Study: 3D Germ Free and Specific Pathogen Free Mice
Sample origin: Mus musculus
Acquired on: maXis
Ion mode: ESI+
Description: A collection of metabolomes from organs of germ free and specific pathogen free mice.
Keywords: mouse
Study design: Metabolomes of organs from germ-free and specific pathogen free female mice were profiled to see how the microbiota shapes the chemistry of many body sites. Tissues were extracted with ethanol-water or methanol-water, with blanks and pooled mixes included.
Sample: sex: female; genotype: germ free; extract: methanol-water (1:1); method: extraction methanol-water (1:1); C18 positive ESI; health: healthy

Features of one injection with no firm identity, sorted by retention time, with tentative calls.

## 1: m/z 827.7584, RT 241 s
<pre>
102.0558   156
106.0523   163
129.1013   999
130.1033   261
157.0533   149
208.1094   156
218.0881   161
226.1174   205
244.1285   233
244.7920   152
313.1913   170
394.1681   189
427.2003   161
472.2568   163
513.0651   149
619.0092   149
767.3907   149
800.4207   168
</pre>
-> By mass alone: 102.0558 C4H8NO2+. No formula scored well. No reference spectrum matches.

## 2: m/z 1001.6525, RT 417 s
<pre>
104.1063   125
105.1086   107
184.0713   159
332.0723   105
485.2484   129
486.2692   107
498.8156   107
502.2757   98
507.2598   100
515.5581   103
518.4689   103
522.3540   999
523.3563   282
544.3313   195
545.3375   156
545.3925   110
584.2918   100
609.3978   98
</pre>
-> By mass alone: 104.1063 C5H14NO+. No formula scored well. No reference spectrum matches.

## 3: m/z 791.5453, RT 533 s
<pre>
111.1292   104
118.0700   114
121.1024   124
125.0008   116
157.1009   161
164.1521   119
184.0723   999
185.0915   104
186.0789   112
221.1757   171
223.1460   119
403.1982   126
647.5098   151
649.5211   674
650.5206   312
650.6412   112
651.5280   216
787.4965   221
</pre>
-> By mass alone: 157.1009 C12H13+. No formula scored well. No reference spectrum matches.
